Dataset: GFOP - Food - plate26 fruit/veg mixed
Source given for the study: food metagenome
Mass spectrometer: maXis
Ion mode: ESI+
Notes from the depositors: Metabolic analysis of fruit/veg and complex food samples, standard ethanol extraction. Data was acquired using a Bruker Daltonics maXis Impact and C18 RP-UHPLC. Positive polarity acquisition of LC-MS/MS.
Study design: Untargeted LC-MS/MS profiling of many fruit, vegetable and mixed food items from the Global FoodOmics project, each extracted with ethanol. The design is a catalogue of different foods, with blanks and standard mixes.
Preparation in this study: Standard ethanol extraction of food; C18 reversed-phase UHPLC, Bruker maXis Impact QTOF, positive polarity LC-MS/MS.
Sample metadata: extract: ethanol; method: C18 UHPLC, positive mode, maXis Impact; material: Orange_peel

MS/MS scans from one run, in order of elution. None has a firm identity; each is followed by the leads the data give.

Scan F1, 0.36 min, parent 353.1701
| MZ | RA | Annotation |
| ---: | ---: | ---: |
| 148.074 | 0.44 | C9H10NO+ |
| 160.074 | 1.00 | C10H10NO+ (C7H15NO5 lost) |
| 161.078 | 0.09 |  |
| 310.128 | 0.11 | C15H20NO6+ (C2H5N lost) |
| 322.127 | 0.13 | C16H20NO6+ (CH5N lost) |
[M+H]+ of C17H24N2O6; a weak lead is CNCCc1c[nH]c2ccc(OC3OC(CO)C(O)C(O)C3O)cc12 or something close to it. Likely class: Organooxygen compounds.
Chance of each structure for C17H24N2O6 [M+H]+: 64% CNCCc1c[nH]c2ccc(OC3OC(CO)C(O)C(O)C3O)cc12 | 3% CNCCc1c[nH]c2cc(OC3OC(CO)C(O)C(O)C3O)ccc12 (in silico) | 33% not listed

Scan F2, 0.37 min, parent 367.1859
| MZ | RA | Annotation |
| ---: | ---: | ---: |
| 160.074 | 1.00 | C10H10NO+ |
| 161.077 | 0.12 |  |
| 322.127 | 0.16 | C16H20NO6+ (C2H7N lost) |
| 367.186 | 0.04 | precursor |
[M+H]+ of C18H26N2O6; a weak lead is CN(C)CCc1c[nH]c2ccc(OC3OC(CO)C(O)C(O)C3O)cc12 or something close to it.
Chance of each structure for C18H26N2O6 [M+H]+: 54% CN(C)CCc1c[nH]c2ccc(OC3OC(CO)C(O)C(O)C3O)cc12 | 18% CN(C)CCc1c[nH]c2cc(OC3OC(CO)C(O)C(O)C3O)ccc12 | 28% not listed

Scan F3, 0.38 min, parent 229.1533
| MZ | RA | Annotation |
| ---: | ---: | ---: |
| 70.065 | 0.12 | C4H8N+ (C7H13NO3 lost) |
| 114.053 | 0.11 | C5H8NO2+ (C6H13NO lost) |
| 124.074 | 0.05 | C7H10NO+ (C4H11NO2 lost) |
| 126.092 | 0.05 |  |
| 142.085 | 1.00 | C7H12NO2+ (C4H9NO lost) |
| 143.089 | 0.05 |  |
| 229.154 | 0.78 | precursor |
Tentatively Tmap, CC(C(=O)N1CCCC1C(=O)[O-])[N+](C)(C)C (C11H21N2O3, [M]+).
Chance of each structure: 67% Tmap, CC(C(=O)N1CCCC1C(=O)[O-])[N+](C)(C)C as [M]+ | 3% C[N+](C)(C)CCC(=O)N1CCCC1C(=O)O as [M]+ (in silico) | 30% not listed

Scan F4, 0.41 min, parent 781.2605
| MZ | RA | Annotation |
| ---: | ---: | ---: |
| 97.028 | 0.16 | C5H5O2+ |
| 115.037 | 0.21 | C5H7O3+ |
| 117.053 | 0.05 | C5H9O3+ |
| 135.064 | 0.25 | C5H11O4+ |
| 153.075 | 1.00 | C5H13O5+ |
| 154.077 | 0.07 |  |
| 157.048 | 0.21 | C7H9O4+ |
| 175.058 | 0.33 | C7H11O5+ |
| 176.062 | 0.06 |  |
| 211.059 | 0.06 | C10H11O5+ |
| 217.070 | 0.10 | C9H13O6+ |
| 229.069 | 0.04 | C10H13O6+ |
| 231.085 | 0.06 | C10H15O6+ |
| 255.049 | 0.13 | C11H11O7+ |
| 269.064 | 0.04 | C12H13O7+ |
| 285.115 | 0.04 | C10H21O9+ |
| 287.077 | 0.05 | C12H15O8+ |
| 309.115 | 0.04 | C12H21O9+ |
Best ion formula, uncertain: C29H49O24+.

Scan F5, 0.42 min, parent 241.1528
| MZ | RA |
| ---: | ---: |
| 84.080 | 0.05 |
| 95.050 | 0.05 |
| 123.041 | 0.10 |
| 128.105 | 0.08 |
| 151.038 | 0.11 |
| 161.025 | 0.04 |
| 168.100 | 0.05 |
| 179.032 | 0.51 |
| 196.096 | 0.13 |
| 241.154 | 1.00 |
Ion formula C12H21N2O3+; adduct and structure open. A better scan would help confirm this.

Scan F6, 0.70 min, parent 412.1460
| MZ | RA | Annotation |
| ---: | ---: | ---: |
| 85.028 | 0.13 | C4H5O2+ |
| 103.038 | 0.05 | C4H7O3+ |
| 115.038 | 0.04 | C5H7O3+ |
| 127.037 | 0.09 | C6H7O3+ |
| 136.060 | 1.00 |  |
| 137.062 | 0.09 |  |
| 157.048 | 0.10 | C7H9O4+ |
| 175.059 | 0.33 |  |
Best ion formula, uncertain: C16H22N5O8+.

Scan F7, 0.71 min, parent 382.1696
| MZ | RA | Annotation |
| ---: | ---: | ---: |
| 90.055 | 0.13 | C3H8NO2+ |
| 98.023 | 0.06 | C4H4NO2+ |
| 103.075 | 0.04 | C5H11O2+ |
| 124.075 | 0.05 | C7H10NO+ |
| 142.084 | 0.04 | C7H12NO2+ |
| 184.094 | 0.21 | C9H14NO3+ (C6H14O7 lost) |
| 202.107 | 0.33 | C9H16NO4+ (C6H12O6 lost) |
| 203.049 | 0.13 |  |
| 203.108 | 0.06 |  |
| 218.037 | 1.00 |  |
| 219.038 | 0.10 |  |
| 220.033 | 0.07 |  |
| 220.117 | 0.76 | C9H18NO5+ (C6H10O5 lost) |
| 221.122 | 0.08 |  |
Ion formula C15H28NO10+; adduct and structure open. Likely class: Fatty Acyls.

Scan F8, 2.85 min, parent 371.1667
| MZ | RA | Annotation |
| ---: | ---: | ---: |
| 119.048 | 0.05 | C8H7O+ |
| 175.039 | 0.09 | C10H7O3+ (C6H21NaO5 lost) |
| 177.052 | 0.09 |  |
| 207.064 | 0.07 |  |
| 371.168 | 1.00 | precursor |
Likely formula C16H28O8 ([M+Na]+, ion C16H28NaO8+). A better scan would help confirm this.

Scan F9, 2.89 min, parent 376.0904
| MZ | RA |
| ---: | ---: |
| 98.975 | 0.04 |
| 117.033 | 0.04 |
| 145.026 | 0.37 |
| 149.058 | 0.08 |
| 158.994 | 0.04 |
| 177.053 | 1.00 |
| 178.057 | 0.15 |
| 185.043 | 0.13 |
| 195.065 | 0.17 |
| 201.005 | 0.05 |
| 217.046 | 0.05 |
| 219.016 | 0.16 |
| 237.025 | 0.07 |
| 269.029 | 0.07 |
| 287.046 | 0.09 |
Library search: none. Tentative formulas, best first: C13H19N3O8P+ (90% of fragment height).

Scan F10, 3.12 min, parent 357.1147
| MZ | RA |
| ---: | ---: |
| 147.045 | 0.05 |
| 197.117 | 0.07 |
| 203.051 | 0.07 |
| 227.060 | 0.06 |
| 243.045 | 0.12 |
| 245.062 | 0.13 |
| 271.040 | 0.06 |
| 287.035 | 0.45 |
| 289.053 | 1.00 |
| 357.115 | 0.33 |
Likely formula C14H22O9 ([M+Na]+, ion C14H22NaO9+).

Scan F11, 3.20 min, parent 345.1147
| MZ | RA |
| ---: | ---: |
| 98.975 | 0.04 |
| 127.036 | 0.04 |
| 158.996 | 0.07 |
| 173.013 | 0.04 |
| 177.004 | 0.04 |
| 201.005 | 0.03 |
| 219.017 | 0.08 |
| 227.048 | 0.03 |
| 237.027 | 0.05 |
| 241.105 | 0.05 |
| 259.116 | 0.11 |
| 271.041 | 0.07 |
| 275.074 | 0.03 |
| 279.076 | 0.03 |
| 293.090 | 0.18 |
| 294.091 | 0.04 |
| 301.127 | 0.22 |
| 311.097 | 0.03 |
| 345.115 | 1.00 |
Likely formula C13H22O9 ([M+Na]+, ion C13H22NaO9+).

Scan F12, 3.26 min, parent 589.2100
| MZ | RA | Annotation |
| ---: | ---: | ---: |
| 185.041 | 0.19 | C6H10NaO5+ |
| 265.103 | 0.94 | C12H18NaO5+ |
| 266.109 | 0.13 |  |
| 427.157 | 1.00 |  |
| 428.161 | 0.21 |  |
| 589.208 | 0.33 | precursor |
Likely formula C24H38O15 ([M+Na]+, ion C24H38NaO15+).
Chance of each structure for C24H38O15 [M+Na]+: 14% CC(=CC=CCC(C)C(O)CC(=O)OC1OC(CO)C(O)C(O)C1O)C(=O)OC1OC(CO)C(O)C(O)C1O (in silico) | 6% CC(=CC=CCC(C)C(O)CC(=O)O)C(=O)OCC1OC(OC2(CO)OC(CO)C(O)C2O)C(O)C(O)C1O | 80% not listed

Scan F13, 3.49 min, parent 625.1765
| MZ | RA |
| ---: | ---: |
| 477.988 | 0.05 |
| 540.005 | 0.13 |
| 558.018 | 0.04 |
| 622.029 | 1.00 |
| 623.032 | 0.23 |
Ion formula C28H33O16+; adduct and structure open. Much of the strong signal is not assigned to this ion.

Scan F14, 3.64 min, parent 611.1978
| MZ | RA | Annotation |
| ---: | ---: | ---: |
| 85.028 | 0.05 | C4H5O2+ |
| 153.017 | 0.14 | C7H5O4+ |
| 177.053 | 0.08 | C10H9O3+ |
| 195.026 | 0.06 | C9H7O5+ |
| 263.055 | 0.05 | C13H11O6+ |
| 291.118 | 0.09 | C16H19O5+ |
| 303.085 | 1.00 | C16H15O6+ |
| 304.088 | 0.16 |  |
| 453.174 | 0.10 |  |
[M+H]+ of C28H34O15; a weak lead is Hesperidin, COc1ccc(C2CC(=O)c3c(O)cc(OC4OC(COC5OC(C)C(O)C(O)C5O)C(O)C(O)C4O)cc3O2)cc1O or something close to it. Likely class: Flavonoids.
Chance of each structure for C28H34O15 [M+H]+: 51% Hesperidin, COc1ccc(C2CC(=O)c3c(O)cc(OC4OC(COC5OC(C)C(O)C(O)C5O)C(O)C(O)C4O)cc3O2)cc1O | 15% Neohesperidin, COc1ccc(C2CC(=O)c3c(O)cc(OC4OC(CO)C(O)C(O)C4OC4OC(C)C(O)C(O)C4O)cc3O2)cc1O | 34% not listed

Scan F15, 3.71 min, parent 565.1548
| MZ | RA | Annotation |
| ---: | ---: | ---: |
| 207.065 | 0.06 | C11H11O4+ |
| 271.055 | 0.04 | C15H11O5+ |
| 283.060 | 0.17 | C16H11O5+ |
| 284.065 | 0.05 |  |
| 313.068 | 1.00 | C17H13O6+ |
| 314.072 | 0.18 |  |
| 315.080 | 0.05 |  |
| 337.070 | 0.16 | C19H13O6+ |
| 338.074 | 0.05 |  |
| 343.080 | 0.07 | C18H15O7+ |
| 367.081 | 0.18 |  |
| 368.087 | 0.04 |  |
| 379.078 | 0.09 |  |
| 397.091 | 0.39 |  |
| 398.094 | 0.09 |  |
| 415.103 | 0.40 |  |
| 416.103 | 0.11 |  |
| 433.112 | 0.65 | C21H21O10+ (C5H8O4 lost) |
| 434.116 | 0.16 |  |
| 445.116 | 0.07 |  |
| 565.155 | 0.14 | precursor |
[M+H]+ of C26H28O14; a weak lead is O=c1cc(-c2ccc(O)cc2)oc2c(C3OC(CO)C(O)C(O)C3OC3OC(CO)C(O)C3O)c(O)cc(O)c12 or something close to it. Likely class: Flavonoids.
Chance of each structure for C26H28O14 [M+H]+: 10% Isovitexin 2''-O-arabinoside, O=c1cc(-c2ccc(O)cc2)oc2cc(O)c(C3OC(CO)C(O)C(O)C3OC3OCC(O)C(O)C3O)c(O)c12 | 6% O=c1cc(-c2ccc(O)cc2)oc2c(C3OC(CO)C(O)C(O)C3OC3OCC(O)C(O)C3O)c(O)cc(O)c12 | 4% O=c1cc(-c2ccc(O)cc2)oc2c(C3OC(CO)C(O)C(O)C3OC3OC(CO)C(O)C3O)c(O)cc(O)c12 | 80% not listed

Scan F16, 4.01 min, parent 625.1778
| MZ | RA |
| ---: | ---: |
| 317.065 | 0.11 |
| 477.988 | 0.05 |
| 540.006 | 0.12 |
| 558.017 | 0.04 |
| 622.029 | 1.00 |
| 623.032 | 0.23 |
Ion formula C28H33O16+; adduct and structure open. Much of the strong signal is not assigned to this ion.

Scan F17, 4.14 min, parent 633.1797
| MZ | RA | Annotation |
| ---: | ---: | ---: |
| 177.052 | 0.05 |  |
| 303.088 | 0.05 | C9H19O11+ |
| 329.097 | 0.04 |  |
| 331.098 | 0.16 |  |
| 347.079 | 0.04 |  |
| 483.104 | 0.04 |  |
| 631.164 | 0.13 |  |
| 633.178 | 1.00 | precursor |
[M+Na]+ of C28H34O15; probably Hesperidin, COc1ccc(C2CC(=O)c3c(O)cc(OC4OC(COC5OC(C)C(O)C(O)C5O)C(O)C(O)C4O)cc3O2)cc1O or a near isomer. Likely class: Flavonoids.
Chance of each structure for C28H34O15 [M+Na]+: 6% Hesperidin, COc1ccc(C2CC(=O)c3c(O)cc(OC4OC(COC5OC(C)C(O)C(O)C5O)C(O)C(O)C4O)cc3O2)cc1O | 4% COc1cc(C2CC(=O)c3c(O)cc(OC4OC(CO)C(O)C(O)C4OC4OC(C)C(O)C(O)C4O)cc3O2)ccc1O | 4% Neohesperidin, COc1ccc(C2CC(=O)c3c(O)cc(OC4OC(CO)C(O)C(O)C4OC4OC(C)C(O)C(O)C4O)cc3O2)cc1O | 86% not listed

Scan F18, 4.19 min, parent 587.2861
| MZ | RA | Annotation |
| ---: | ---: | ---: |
| 118.066 | 0.09 |  |
| 120.080 | 1.00 | C8H10N+ |
| 146.058 | 0.29 | C9H8NO+ |
| 164.071 | 0.13 | C9H10NO2+ |
| 177.051 | 0.14 | C5H9N2O5+ |
| 182.082 | 0.10 |  |
| 188.141 | 0.47 | C13H18N+ |
| 199.034 | 0.11 | C7H7N2O5+ |
| 214.123 | 0.09 |  |
| 232.156 | 0.33 |  |
| 233.026 | 0.10 |  |
| 233.162 | 0.13 |  |
| 242.118 | 0.12 |  |
| 259.144 | 0.15 |  |
| 265.134 | 0.10 | C17H17N2O+ |
| 270.112 | 0.14 | C16H16NO3+ |
| 277.130 | 0.14 |  |
| 282.112 | 0.16 |  |
| 293.126 | 0.16 | C18H17N2O2+ |
| 309.121 | 0.17 | C18H17N2O3+ |
| 329.150 | 0.09 |  |
| 355.130 | 0.13 | C24H19O3+ |
| 409.070 | 0.15 |  |
| 417.179 | 0.27 |  |
| 418.180 | 0.13 |  |
| 458.208 | 0.17 |  |
| 502.197 | 0.86 |  |
| 503.198 | 0.28 |  |
Likely formula C33H38N4O6 ([M+H]+, ion C33H39N4O6+). Likely class: Carboxylic acids and derivatives.

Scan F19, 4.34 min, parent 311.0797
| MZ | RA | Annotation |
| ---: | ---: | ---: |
| 92.049 | 0.08 | C6H6N+ from *c1ccc(N)cc1 |
| 108.043 | 0.38 | C6H6NO+ |
| 141.053 | 0.06 | C7H9O3+ (C5H6N4OS lost) |
| 154.060 | 0.10 | C6H8N3O2+ from *Nc1cc(OC)nc(OC)n1 |
| 155.066 | 0.06 |  |
| 156.010 | 0.32 | C6H6NO2S+ from *S(=O)(=O)c1ccc(N)cc1 |
| 156.075 | 1.00 | C6H10N3O2+ from *Nc1cc(OC)nc(OC)n1 |
| 157.078 | 0.08 |  |
| 173.057 | 0.08 |  |
| 218.021 | 0.06 | C6H8N3O4S+ from *S(=O)(=O)Nc1cc(OC)nc(OC)n1 |
| 230.077 | 0.04 |  |
| 245.101 | 0.11 | C12H13N4O2+ (H2O2S lost) |
| 311.079 | 0.18 | precursor |
[M+H]+ of C12H14N4O4S, probably Sulfadimethoxine, COc1cc(NS(=O)(=O)c2ccc(N)cc2)nc(OC)n1. Likely class: Benzene and substituted derivatives.
Chance of each structure for C12H14N4O4S [M+H]+: 79% Sulfadimethoxine, COc1cc(NS(=O)(=O)c2ccc(N)cc2)nc(OC)n1 | 9% sulphamoprine, COc1cc(OC)nc(NS(=O)(=O)c2ccc(N)cc2)n1 | 5% Sulfadoxine, COc1ncnc(NS(=O)(=O)c2ccc(N)cc2)c1OC | 7% not listed
